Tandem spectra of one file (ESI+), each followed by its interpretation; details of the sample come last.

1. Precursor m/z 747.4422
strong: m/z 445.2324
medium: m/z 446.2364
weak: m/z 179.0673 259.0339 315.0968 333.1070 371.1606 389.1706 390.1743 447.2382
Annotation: Candidate ion formulas, none certain: C40H63N2O11+ (score 0.09, explains 94%). tR 6.6 min.

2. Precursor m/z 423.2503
strong: m/z 180.9892 [C4H6O6P+]
medium: m/z 134.9839 [C3H4O4P+] 152.9944 [C3H6O5P+] 162.9787 [C4H4O5P+] 198.9999 [C4H8O7P+] 237.0517 [C8H14O6P+] 293.1143 [C12H22O6P+] 311.1251 [C12H24O7P+] 367.1880 [C16H32O7P+ (loss of C4H8)] 423.2509 [C20H40O7P+ (precursor)]
Annotation: [M+H]+ of C20H39O7P, probably dibutyl 2-dibutoxyphosphorylbutanedioate, CCCCOC(=O)CC(C(=O)OCCCC)P(=O)(OCCCC)OCCCC. tR 6.6 min.
Candidates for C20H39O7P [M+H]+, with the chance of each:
- dibutyl 2-dibutoxyphosphorylbutanedioate, CCCCOC(=O)CC(C(=O)OCCCC)P(=O)(OCCCC)OCCCC (0.76)
- not listed (0.24)

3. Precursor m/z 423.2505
strong: m/z 180.9893 [C4H6O6P+]
medium: m/z 134.9839 [C3H4O4P+] 152.9945 [C3H6O5P+] 162.9787 [C4H4O5P+] 198.9998 [C4H8O7P+] 237.0519 [C8H14O6P+] 293.1143 [C12H22O6P+] 311.1250 [C12H24O7P+] 367.1875 [C16H32O7P+ (loss of C4H8)] 423.2506 [C20H40O7P+ (precursor)]
Annotation: [M+H]+ of C20H39O7P, probably dibutyl 2-dibutoxyphosphorylbutanedioate, CCCCOC(=O)CC(C(=O)OCCCC)P(=O)(OCCCC)OCCCC. tR 6.7 min.
Candidates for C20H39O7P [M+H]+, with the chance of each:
- dibutyl 2-dibutoxyphosphorylbutanedioate, CCCCOC(=O)CC(C(=O)OCCCC)P(=O)(OCCCC)OCCCC (0.76)
- not listed (0.24)

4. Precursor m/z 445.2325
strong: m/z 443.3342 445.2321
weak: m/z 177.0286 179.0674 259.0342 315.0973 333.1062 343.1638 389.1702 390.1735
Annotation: Best ion formula, uncertain: C20H39NaO7P+. Much of the strong signal is not assigned to this ion. tR 6.7 min.

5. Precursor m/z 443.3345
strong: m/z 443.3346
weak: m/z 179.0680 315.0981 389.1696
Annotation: Composition C23H48NaO6+; not identified further. Another ion of the same compound would help confirm this. tR 6.7 min.

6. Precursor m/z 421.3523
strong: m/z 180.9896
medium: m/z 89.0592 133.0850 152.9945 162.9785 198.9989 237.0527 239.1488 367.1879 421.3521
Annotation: Best ion formula, uncertain: C23H49O6+. A better scan would help confirm this. Much of the strong signal is not assigned to this ion. tR 6.7 min.

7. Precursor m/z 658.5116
strong: m/z 658.5109 [C33H72NO11+ (precursor)]
medium: m/z 89.0598 [C4H9O2+] 133.0857 [C6H13O3+] 177.1120 [C8H17O4+] 355.2827 [C21H39O4+] 641.4838 [C33H69O11+ (loss of NH3)]
weak: m/z 183.2108 [C13H27+] 361.2730 [C23H37O3+] 459.2797 [C20H43O11+] 642.4854
Annotation: Tentatively C13-Alcohol-10-ethoxylate, CCCCCCCCCCCCCOCCOCCOCCOCCOCCOCCOCCOCCOCCOCCO or a related isomer (C33H68O11, [M+NH4]+). Likely class: Organooxygen compounds. tR 6.7 min.
Candidates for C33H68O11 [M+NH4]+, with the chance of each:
- C13-Alcohol-10-ethoxylate, CCCCCCCCCCCCCOCCOCCOCCOCCOCCOCCOCCOCCOCCOCCO (0.40)
- CC(C)CCCCCCCCCCOCCOCCOCCOCCOCCOCCOCCOCCOCCOCCO (0.07)
- not listed (0.53)

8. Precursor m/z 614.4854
strong: m/z 614.4845
medium: m/z 89.0594 [C4H9O2+] 133.0853 [C6H13O3+] 597.4573 [C31H65O10+ (loss of NH3)] 598.4621
weak: m/z 85.1008 [C6H13+] 87.0447 [C4H7O2+] 177.1122 [C8H17O4+] 325.1952 415.2570
Annotation: Tentatively CCCCCCCCCCCCCOCCOCCOCCOCCOCCOCCOCCOCCOCCO or a related isomer (C31H64O10, [M+NH4]+). Likely class: Organooxygen compounds. tR 6.7 min.
Candidates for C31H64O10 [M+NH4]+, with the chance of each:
- CCCCCCCCCCCCCOCCOCCOCCOCCOCCOCCOCCOCCOCCO (0.37)
- CC(C)CCCCCCCCCCOCCOCCOCCOCCOCCOCCOCCOCCOCCO (0.06)
- CCCCCCCCCCC(C)COCCOCCOCCOCCOCCOCCOCCOCCOCCO (0.04)
- not listed (0.53)

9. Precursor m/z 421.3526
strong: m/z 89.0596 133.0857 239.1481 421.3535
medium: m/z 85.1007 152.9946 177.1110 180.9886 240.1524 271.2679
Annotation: Candidate ion formulas, none certain: C23H49O6+ (score 0.68, explains 49%). The first would be C23H48O6 as [M+H]+. Assuming C23H49O6+: fragments: 239.1481 C10H23O6+, 85.1007 C6H13+. tR 6.8 min.

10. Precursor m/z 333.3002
strong: m/z 89.0594 151.0963 [C6H15O4+]
medium: m/z 85.1018 [C6H13+] 133.0871 149.0602 333.2997 [C19H41O4+ (precursor)]
weak: m/z 81.0692 [C6H9+] 95.0842 113.1300 183.2124
Annotation: Tentatively 2-[2-(2-tridecoxyethoxy)ethoxy]ethanol, CCCCCCCCCCCCCOCCOCCOCCO or a related isomer (C19H40O4, [M+H]+). tR 6.8 min.
Candidates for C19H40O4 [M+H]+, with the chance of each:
- 2-[2-(2-tridecoxyethoxy)ethoxy]ethanol, CCCCCCCCCCCCCOCCOCCOCCO (0.41)
- not listed (0.59)

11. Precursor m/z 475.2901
strong: m/z 123.0077 141.0182 [C6H5O4+] 169.0138 [C7H5O5+] 187.0241 [C7H7O6+] 215.0179 [C8H7O7+] 271.0812
medium: m/z 159.0288 [C6H7O5+] 243.0849 [C11H15O6+] 299.1484 [C15H23O6+] 327.1422
Annotation: Ion C24H43O9+, likely [M+H]+ of C24H42O9; structure open. Likely class: Carboxylic acids and derivatives. tR 6.8 min.
Candidates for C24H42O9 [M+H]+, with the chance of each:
- CCCCOC(=O)CC(C(=O)OCCCC)C(C(=O)OCCCC)C(O)C(=O)OCCCC (in silico) (0.15)
- not listed (0.85)

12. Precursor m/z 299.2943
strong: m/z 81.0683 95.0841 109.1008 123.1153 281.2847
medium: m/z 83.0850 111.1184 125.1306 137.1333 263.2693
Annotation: Composition C19H39O2+; not identified further. A better scan would help confirm this. tR 6.9 min.

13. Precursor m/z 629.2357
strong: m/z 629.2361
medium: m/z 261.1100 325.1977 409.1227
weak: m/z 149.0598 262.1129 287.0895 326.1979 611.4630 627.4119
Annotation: Unassigned. tR 6.9 min.

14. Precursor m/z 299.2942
strong: m/z 81.0705 [C6H9+] 95.0852 [C7H11+] 109.0996 123.1165 [C9H15+]
medium: m/z 83.0844 97.1015 [C7H13+] 111.1166 [C8H15+] 137.1324 [C10H17+] 263.2686 281.2873
Annotation: Composition C19H39O2+; not identified further. A better scan would help confirm this. tR 6.9 min.

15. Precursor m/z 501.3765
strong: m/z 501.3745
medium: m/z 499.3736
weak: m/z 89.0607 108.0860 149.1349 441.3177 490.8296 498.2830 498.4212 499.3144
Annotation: Unknown. tR 6.9 min.

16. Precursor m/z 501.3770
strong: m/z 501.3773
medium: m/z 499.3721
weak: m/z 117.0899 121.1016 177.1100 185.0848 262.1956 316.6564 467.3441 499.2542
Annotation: Low-mass fragments fit 121.1016 C9H13+. tR 6.9 min.

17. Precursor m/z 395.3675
strong: m/z 395.3663 [C29H47+ (precursor)]
medium: m/z 145.1004 [C11H13+] 159.1179 195.1208 377.3274
weak: m/z 81.0696 [C6H9+] 85.1005 [C6H13+] 133.1006 [C10H13+] 173.1316 [C13H17+] 393.2592
Annotation: Best ion formula, uncertain: C29H47+. A better scan would help confirm this. tR 6.9 min.
Candidates, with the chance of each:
- Ikshusterol, CCC(CCC(C)C1CCC2C3C(O)C=C4CC(O)CCC4(C)C3CCC12C)C(C)C as [M+H-2H2O]+ (0.11)
- CCC(CCC(C)C1CCC2C3C=CC4=CC=CCC4(C)C3CCC12C)C(C)C as [M+H]+ (0.08)
- CC=C(CCC(C)C1CCC2C3CC=C4C=CCCC4(C)C3CCC12C)C(C)C as [M+H]+ (0.05)
- not listed (0.76)

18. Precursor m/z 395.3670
strong: m/z 395.3666 [C29H47+ (precursor)]
medium: m/z 145.1011 [C11H13+] 159.1162 [C12H15+]
weak: m/z 81.0698 [C6H9+] 95.0853 [C7H11+] 133.0996 147.1171 [C11H15+] 195.1220 377.3270 393.2620
Annotation: Best ion formula, uncertain: C29H47+. tR 6.9 min.
Candidates, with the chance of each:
- Ikshusterol, CCC(CCC(C)C1CCC2C3C(O)C=C4CC(O)CCC4(C)C3CCC12C)C(C)C as [M+H-2H2O]+ (0.19)
- Stigmast-4-ene-3,6-diol, CCC(CCC(C)C1CCC2C3CC(O)C4=CC(O)CCC4(C)C3CCC12C)C(C)C as [M+H-2H2O]+ (0.04)
- CCC(CCC(C)C1CCC2C3C=CC4=CC=CCC4(C)C3CCC12C)C(C)C as [M+H]+ (0.04)
- not listed (0.73)

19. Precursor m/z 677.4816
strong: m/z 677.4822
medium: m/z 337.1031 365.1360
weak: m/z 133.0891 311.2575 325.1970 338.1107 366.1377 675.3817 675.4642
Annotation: Best ion formula, uncertain: C34H70NaO11+. Another ion of the same compound would help confirm this. tR 7.0 min.

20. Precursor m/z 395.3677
strong: m/z 395.3668 [C29H47+ (precursor)]
medium: m/z 145.1005 [C11H13+] 159.1168 [C12H15+]
weak: m/z 81.0700 [C6H9+] 131.0873 133.1014 [C10H13+] 147.1161 [C11H15+] 275.2739 [C20H35+] 377.3264 393.2609
Annotation: Best ion formula, uncertain: C29H47+. tR 7.0 min.
Candidates, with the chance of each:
- Ikshusterol, CCC(CCC(C)C1CCC2C3C(O)C=C4CC(O)CCC4(C)C3CCC12C)C(C)C as [M+H-2H2O]+ (0.19)
- Stigmast-4-ene-3,6-diol, CCC(CCC(C)C1CCC2C3CC(O)C4=CC(O)CCC4(C)C3CCC12C)C(C)C as [M+H-2H2O]+ (0.04)
- CCC(CCC(C)C1CCC2C3C=CC4=CC=CCC4(C)C3CCC12C)C(C)C as [M+H]+ (0.04)
- not listed (0.73)

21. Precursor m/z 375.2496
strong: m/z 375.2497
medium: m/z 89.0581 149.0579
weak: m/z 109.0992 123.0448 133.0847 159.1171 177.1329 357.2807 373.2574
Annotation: Best ion formula, uncertain: C21H36NaO4+. Another ion of the same compound would help confirm this. tR 7.0 min.

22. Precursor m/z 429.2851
strong: m/z 225.0753 [C11H13O5+]
medium: m/z 151.0760 [C9H11O2+] 179.0715 180.0726 197.0797 [C10H13O4+] 243.0809 281.1359 299.1488 [C15H23O6+] 355.2063 427.3057
Annotation: Ion C23H41O7+, likely [M+H]+ of C23H40O7; structure open. A better scan would help confirm this. tR 7.0 min.

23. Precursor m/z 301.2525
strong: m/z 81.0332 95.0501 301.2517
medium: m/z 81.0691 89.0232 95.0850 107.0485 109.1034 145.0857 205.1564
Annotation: Best ion formula, uncertain: C21H33O+. A better scan would help confirm this. tR 7.0 min.

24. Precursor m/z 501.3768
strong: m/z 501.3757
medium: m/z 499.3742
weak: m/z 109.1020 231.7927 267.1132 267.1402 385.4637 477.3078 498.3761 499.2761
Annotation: Best ion formula, uncertain: C26H54NaO7+. Another ion of the same compound would help confirm this. tR 7.0 min.

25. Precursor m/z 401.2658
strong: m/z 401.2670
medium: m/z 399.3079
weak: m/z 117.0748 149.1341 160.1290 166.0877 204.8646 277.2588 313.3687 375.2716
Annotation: Best ion formula, uncertain: C23H38NaO4+. Another ion of the same compound would help confirm this. tR 7.0 min.

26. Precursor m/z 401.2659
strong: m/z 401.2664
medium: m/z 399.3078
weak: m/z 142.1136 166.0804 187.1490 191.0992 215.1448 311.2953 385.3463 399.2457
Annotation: Best ion formula, uncertain: C23H38NaO4+. Another ion of the same compound would help confirm this. tR 7.0 min.

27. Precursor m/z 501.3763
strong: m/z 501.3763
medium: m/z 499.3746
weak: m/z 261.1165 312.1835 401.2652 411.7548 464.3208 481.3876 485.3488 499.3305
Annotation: Best ion formula, uncertain: C26H54NaO7+. Another ion of the same compound would help confirm this. tR 7.0 min.

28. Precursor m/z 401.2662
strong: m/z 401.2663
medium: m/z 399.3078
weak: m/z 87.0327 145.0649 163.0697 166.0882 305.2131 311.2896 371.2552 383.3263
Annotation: Best ion formula, uncertain: C23H38NaO4+. Another ion of the same compound would help confirm this. tR 7.0 min.

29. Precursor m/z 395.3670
strong: m/z 395.3671 [C29H47+ (precursor)]
medium: m/z 145.1004 [C11H13+] 159.1159 [C12H15+]
weak: m/z 81.0697 [C6H9+] 133.1008 [C10H13+] 147.1162 [C11H15+] 161.1313 [C12H17+] 173.1324 [C13H17+] 255.2103 [C19H27+] 275.2717 [C20H35+]
Annotation: Best ion formula, uncertain: C29H47+. tR 7.1 min.
Candidates, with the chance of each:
- Ikshusterol, CCC(CCC(C)C1CCC2C3C(O)C=C4CC(O)CCC4(C)C3CCC12C)C(C)C as [M+H-2H2O]+ (0.19)
- Stigmast-4-ene-3,6-diol, CCC(CCC(C)C1CCC2C3CC(O)C4=CC(O)CCC4(C)C3CCC12C)C(C)C as [M+H-2H2O]+ (0.04)
- CCC(CCC(C)C1CCC2C3C=CC4=CC=CCC4(C)C3CCC12C)C(C)C as [M+H]+ (0.04)
- not listed (0.73)

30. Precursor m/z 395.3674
strong: m/z 395.3671 [C29H47+ (precursor)]
medium: m/z 81.0700 [C6H9+] 133.1006 [C10H13+] 145.1004 [C11H13+] 147.1164 [C11H15+] 159.1161 [C12H15+]
weak: m/z 95.0858 [C7H11+] 119.0849 [C9H11+] 131.0850 [C10H11+] 173.1321 [C13H17+]
Annotation: Best ion formula, uncertain: C29H47+. tR 7.1 min.
Candidates, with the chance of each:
- Ikshusterol, CCC(CCC(C)C1CCC2C3C(O)C=C4CC(O)CCC4(C)C3CCC12C)C(C)C as [M+H-2H2O]+ (0.19)
- Stigmast-4-ene-3,6-diol, CCC(CCC(C)C1CCC2C3CC(O)C4=CC(O)CCC4(C)C3CCC12C)C(C)C as [M+H-2H2O]+ (0.04)
- CCC(CCC(C)C1CCC2C3C=CC4=CC=CCC4(C)C3CCC12C)C(C)C as [M+H]+ (0.04)
- not listed (0.73)

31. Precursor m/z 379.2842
strong: m/z 95.0487 [C6H7O+] 113.0589 [C6H9O2+] 301.2514 [C21H33O+ (loss of C2H6O3)]
medium: m/z 81.0330 [C5H5O+] 81.0697 [C6H9+] 87.0441 [C4H7O2+] 95.0851 [C7H11+] 219.2109 [C16H27+] 302.2552 319.2621 [C21H35O2+ (loss of C2H4O2)]
Annotation: Tentatively Persenone A, CCCCCC=CCC=CCCCCCC=CC(=O)CC(O)COC(C)=O or a related isomer (C23H38O4, [M+H]+). tR 7.1 min.
Candidates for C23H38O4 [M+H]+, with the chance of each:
- Persenone A, CCCCCC=CCC=CCCCCCC=CC(=O)CC(O)COC(C)=O (0.52)
- not listed (0.48)

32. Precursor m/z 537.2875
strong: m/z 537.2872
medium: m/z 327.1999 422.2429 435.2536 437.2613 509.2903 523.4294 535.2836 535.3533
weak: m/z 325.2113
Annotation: Best ion formula, uncertain: C33H37N4O3+. A better scan would help confirm this. tR 7.1 min.

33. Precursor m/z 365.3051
strong: m/z 81.0696 [C6H9+] 83.0854 [C6H11+] 95.0858 [C7H11+] 109.1015 [C8H13+] 121.1023 135.1168 [C10H15+] 287.2736 [C21H35+ (loss of C2H6O3)] 305.2863 365.3062 [C23H41O3+ (precursor)]
medium: m/z 123.1160 [C9H15+]
Annotation: Composition C23H41O3+; not identified further. tR 7.2 min.

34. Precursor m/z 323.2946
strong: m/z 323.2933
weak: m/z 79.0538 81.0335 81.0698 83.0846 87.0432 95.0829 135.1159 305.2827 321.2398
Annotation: Composition C21H39O2+; not identified further. tR 7.2 min.

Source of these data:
Sample origin: Homo sapiens
Mass spectrometer: maXis
Preparation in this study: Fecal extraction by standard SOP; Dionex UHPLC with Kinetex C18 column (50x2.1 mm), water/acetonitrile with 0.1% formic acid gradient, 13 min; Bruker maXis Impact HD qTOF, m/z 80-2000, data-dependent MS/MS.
This injection: material: feces
Project: Danone fermentation study
